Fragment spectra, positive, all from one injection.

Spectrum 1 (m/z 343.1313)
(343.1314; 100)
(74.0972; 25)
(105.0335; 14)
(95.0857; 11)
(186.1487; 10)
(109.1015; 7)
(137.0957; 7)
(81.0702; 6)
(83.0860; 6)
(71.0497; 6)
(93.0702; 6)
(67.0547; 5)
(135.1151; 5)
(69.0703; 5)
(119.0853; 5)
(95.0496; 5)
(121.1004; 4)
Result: Small ions: 109.1015 C8H13+, 95.0857 C7H11+, 95.0496 C6H7O+, 93.0702 C7H9+, 83.0860 C6H11+, 81.0702 C6H9+, 71.0497 C4H7O+, 69.0703 C5H9+, 67.0547 C5H7+. RT = 9.7 min

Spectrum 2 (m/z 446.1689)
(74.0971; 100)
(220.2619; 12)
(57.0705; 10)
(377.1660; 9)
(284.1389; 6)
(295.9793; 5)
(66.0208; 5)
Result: Small ions: 74.0971 C4H12N+, 57.0705 C4H9+. RT = 9.8 min

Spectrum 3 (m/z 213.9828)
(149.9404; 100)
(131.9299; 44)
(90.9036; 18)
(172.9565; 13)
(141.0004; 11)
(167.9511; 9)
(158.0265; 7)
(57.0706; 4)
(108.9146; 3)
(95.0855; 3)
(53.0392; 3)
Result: Likely inorganic or metal-containing ion. A better scan would help confirm this. RT = 9.8 min

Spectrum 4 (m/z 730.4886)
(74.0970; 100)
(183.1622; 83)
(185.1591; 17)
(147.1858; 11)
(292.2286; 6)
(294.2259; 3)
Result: Small ions: 74.0970 C4H12N+. Candidate ion formulas, none certain: C42H68NO9+, score 0.48. RT = 9.8 min

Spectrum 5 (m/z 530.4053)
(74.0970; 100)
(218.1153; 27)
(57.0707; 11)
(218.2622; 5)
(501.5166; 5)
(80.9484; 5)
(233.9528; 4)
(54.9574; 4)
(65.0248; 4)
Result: Small ions: 74.0970 C4H12N+. Candidate ion formulas, none certain: C29H56NO7+, score 0.31. RT = 9.9 min

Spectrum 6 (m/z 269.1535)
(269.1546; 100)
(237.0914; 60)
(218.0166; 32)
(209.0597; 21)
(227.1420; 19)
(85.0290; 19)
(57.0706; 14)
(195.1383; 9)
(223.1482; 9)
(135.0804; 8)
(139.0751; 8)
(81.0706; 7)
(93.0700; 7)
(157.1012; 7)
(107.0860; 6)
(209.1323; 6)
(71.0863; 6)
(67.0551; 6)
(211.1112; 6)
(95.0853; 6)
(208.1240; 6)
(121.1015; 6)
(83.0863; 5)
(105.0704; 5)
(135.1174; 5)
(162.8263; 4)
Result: Ion formula probably C18H21O2+. A better scan would help confirm this. RT = 9.9 min

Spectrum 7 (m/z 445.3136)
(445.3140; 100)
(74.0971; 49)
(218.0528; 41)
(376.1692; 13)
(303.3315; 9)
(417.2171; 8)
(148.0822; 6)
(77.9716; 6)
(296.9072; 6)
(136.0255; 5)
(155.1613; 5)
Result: The ion is C22H46NaO7+. Another ion of the same compound would help confirm this. RT = 9.9 min

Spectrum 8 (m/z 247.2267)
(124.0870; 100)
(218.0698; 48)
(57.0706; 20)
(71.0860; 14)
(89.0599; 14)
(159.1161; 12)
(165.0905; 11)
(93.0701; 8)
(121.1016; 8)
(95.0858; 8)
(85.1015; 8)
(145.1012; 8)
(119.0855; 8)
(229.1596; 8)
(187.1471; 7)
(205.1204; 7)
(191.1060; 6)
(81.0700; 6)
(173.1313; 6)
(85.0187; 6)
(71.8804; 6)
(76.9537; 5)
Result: The ion is C14H31O3+. A better scan would help confirm this. RT = 9.9 min

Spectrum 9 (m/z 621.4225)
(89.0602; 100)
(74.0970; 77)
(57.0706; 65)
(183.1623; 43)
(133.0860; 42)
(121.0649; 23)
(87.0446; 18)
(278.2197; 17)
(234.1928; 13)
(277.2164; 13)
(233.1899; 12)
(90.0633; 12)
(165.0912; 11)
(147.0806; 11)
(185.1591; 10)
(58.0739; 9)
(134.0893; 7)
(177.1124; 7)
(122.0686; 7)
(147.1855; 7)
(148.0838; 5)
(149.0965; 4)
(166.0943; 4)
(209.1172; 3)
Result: Small ions: 133.0860 C6H13O3+, 121.0649 C8H9O+, 89.0602 C4H9O2+, 87.0446 C4H7O2+, 74.0970 C4H12N+. RT = 9.9 min

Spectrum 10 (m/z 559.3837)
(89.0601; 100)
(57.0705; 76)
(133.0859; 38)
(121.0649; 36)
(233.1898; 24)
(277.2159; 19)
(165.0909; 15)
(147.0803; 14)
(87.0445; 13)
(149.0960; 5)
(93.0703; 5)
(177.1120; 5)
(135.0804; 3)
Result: [M+H]+ of C30H54O9, probably Anapoe-X-114, CC(C)(C)CC(C)(C)c1ccc(OCCOCCOCCOCCOCCOCCOCCOCCO)cc1. Class: Benzene and substituted derivatives. RT = 10.0 min.
Possible structures for C30H54O9 [M+H]+ (probability): 0.70 Anapoe-X-114, CC(C)(C)CC(C)(C)c1ccc(OCCOCCOCCOCCOCCOCCOCCOCCO)cc1; 0.30 not listed
Peaks: 57.0705 C4H9+ (piece *C(C)(C)C); 87.0445 C4H7O2+; 89.0601 C4H9O2+ (piece *CCOCCO); 93.0703 C7H9+; 121.0649 C8H9O+; 133.0859 C6H13O3+ (piece *CCOCCOCCO); 147.0803 C10H11O+; 149.0960 C10H13O+; 165.0909 C10H13O2+; 177.1120 C8H17O4+ (piece *CCOCCOCCOCCO); 233.1898 C16H25O+ (piece *CCOc1ccc(C(C)(C)CC(C)(C)C)cc1); 277.2159 C18H29O2+ (piece *CCOCCOc1ccc(C(C)(C)CC(C)(C)C)cc1)

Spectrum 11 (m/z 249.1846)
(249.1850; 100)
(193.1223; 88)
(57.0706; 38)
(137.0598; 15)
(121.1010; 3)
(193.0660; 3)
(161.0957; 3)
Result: [M+H]+ of C16H24O2, probably 3',5'-Bis(tert-butyl)-4'-hydroxyacetophenone, CC(=O)c1cc(C(C)(C)C)c(O)c(C(C)(C)C)c1. RT = 10.0 min.
Possible structures for C16H24O2 [M+H]+ (probability): 0.75 3',5'-Bis(tert-butyl)-4'-hydroxyacetophenone, CC(=O)c1cc(C(C)(C)C)c(O)c(C(C)(C)C)c1; 0.03 1-(3,5-ditert-butyl-2-hydroxyphenyl)ethanone, CC(=O)c1cc(C(C)(C)C)cc(C(C)(C)C)c1O; 0.03 7-tert-butyl-2,2,8-trimethyl-3,4-dihydrochromen-6-ol, Cc1c2c(cc(O)c1C(C)(C)C)CCC(C)(C)O2; 0.19 not listed
Peaks: 57.0706 C4H9+ (piece *C(C)(C)C); 137.0598 C8H9O2+; 193.1223 C12H17O2+ (piece *c1cc(C(C)=O)cc(C(C)(C)C)c1O); 249.1850 C16H25O2+ precursor

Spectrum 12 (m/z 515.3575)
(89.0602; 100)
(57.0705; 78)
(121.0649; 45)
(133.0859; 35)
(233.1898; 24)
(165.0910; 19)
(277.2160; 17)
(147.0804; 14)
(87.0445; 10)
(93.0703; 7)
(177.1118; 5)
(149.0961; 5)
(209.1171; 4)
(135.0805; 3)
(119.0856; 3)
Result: [M+H]+ of C28H50O8, probably CC(C)(C)CC(C)(C)c1ccc(OCCOCCOCCOCCOCCOCCOCCO)cc1. Class: Benzene and substituted derivatives. RT = 10.0 min.
Possible structures for C28H50O8 [M+H]+ (probability): 0.72 CC(C)(C)CC(C)(C)c1ccc(OCCOCCOCCOCCOCCOCCOCCO)cc1; 0.28 not listed
Peaks: 57.0705 C4H9+ (piece *C(C)(C)C); 87.0445 C4H7O2+; 93.0703 C7H9+; 121.0649 C8H9O+; 147.0804 C10H11O+; 149.0961 C10H13O+; 165.0910 C10H13O2+; 209.1171 C12H17O3+; 233.1898 C16H25O+ (piece *CCOc1ccc(C(C)(C)CC(C)(C)C)cc1); 277.2160 C18H29O2+ (piece *CCOCCOc1ccc(C(C)(C)CC(C)(C)C)cc1)

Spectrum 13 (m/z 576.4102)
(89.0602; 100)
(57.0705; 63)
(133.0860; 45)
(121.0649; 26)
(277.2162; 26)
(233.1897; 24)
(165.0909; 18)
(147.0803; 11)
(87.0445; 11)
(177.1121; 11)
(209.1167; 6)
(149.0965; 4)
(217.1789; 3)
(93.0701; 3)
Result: Tentatively Anapoe-X-114, CC(C)(C)CC(C)(C)c1ccc(OCCOCCOCCOCCOCCOCCOCCOCCO)cc1 (C30H54O9, [M+NH4]+). RT = 10.0 min.
Possible structures for C30H54O9 [M+NH4]+ (probability): 0.53 Anapoe-X-114, CC(C)(C)CC(C)(C)c1ccc(OCCOCCOCCOCCOCCOCCOCCOCCO)cc1; 0.11 CCCCCCCCc1ccc(OCCOCCOCCOCCOCCOCCOCCOCCO)cc1; 0.36 not listed
Peaks: 57.0705 C4H9+; 87.0445 C4H7O2+; 89.0602 C4H9O2+; 121.0649 C8H9O+; 133.0860 C6H13O3+; 147.0803 C10H11O+; 165.0909 C10H13O2+; 177.1121 C8H17O4+; 233.1897 C16H25O+; 277.2162 C18H29O2+

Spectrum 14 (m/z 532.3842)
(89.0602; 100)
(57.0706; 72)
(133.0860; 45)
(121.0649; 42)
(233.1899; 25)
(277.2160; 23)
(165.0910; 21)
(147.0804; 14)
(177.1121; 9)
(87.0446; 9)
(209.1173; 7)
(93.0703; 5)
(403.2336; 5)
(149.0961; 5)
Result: [M+NH4]+ of C28H50O8, probably CC(C)(C)CC(C)(C)c1ccc(OCCOCCOCCOCCOCCOCCOCCO)cc1. RT = 10.0 min.
Possible structures for C28H50O8 [M+NH4]+ (probability): 0.78 CC(C)(C)CC(C)(C)c1ccc(OCCOCCOCCOCCOCCOCCOCCO)cc1; 0.22 not listed
Peaks: 57.0706 C4H9+ (piece *C(C)(C)C); 87.0446 C4H7O2+; 93.0703 C7H9+; 121.0649 C8H9O+; 147.0804 C10H11O+; 149.0961 C10H13O+; 165.0910 C10H13O2+; 209.1173 C12H17O3+; 233.1899 C16H25O+ (piece *CCOc1ccc(C(C)(C)CC(C)(C)C)cc1); 277.2160 C18H29O2+ (piece *CCOCCOc1ccc(C(C)(C)CC(C)(C)C)cc1); 403.2336 C20H35O8+ (piece *c1ccc(OCCOCCOCCOCCOCCOCCOCCO)cc1)

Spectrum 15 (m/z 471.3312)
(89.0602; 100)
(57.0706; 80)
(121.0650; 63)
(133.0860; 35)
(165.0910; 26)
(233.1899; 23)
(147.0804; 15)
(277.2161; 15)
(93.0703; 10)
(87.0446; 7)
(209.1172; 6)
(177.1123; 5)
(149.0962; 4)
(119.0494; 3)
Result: [M+H]+ of C26H46O7, probably CC(C)(C)CC(C)(C)c1ccc(OCCOCCOCCOCCOCCOCCO)cc1. RT = 10.0 min.
Possible structures for C26H46O7 [M+H]+ (probability): 0.77 CC(C)(C)CC(C)(C)c1ccc(OCCOCCOCCOCCOCCOCCO)cc1; 0.23 not listed
Peaks: 57.0706 C4H9+ (piece *C(C)(C)C); 87.0446 C4H7O2+; 93.0703 C7H9+; 121.0650 C8H9O+; 147.0804 C10H11O+; 165.0910 C10H13O2+; 209.1172 C12H17O3+; 233.1899 C16H25O+ (piece *CCOc1ccc(C(C)(C)CC(C)(C)C)cc1); 277.2161 C18H29O2+ (piece *CCOCCOc1ccc(C(C)(C)CC(C)(C)C)cc1)

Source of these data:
Source given for the study: environmental samples
Instrument: Q Exactive
Material: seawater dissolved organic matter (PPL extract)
Method: LC-MS/MS positive mode, Q Exactive
Setting: shipboard incubation experiment
Data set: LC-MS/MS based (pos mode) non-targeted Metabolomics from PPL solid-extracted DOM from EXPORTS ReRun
Tags: dom, EXPORTS, Marine Metabolomics
MassIVE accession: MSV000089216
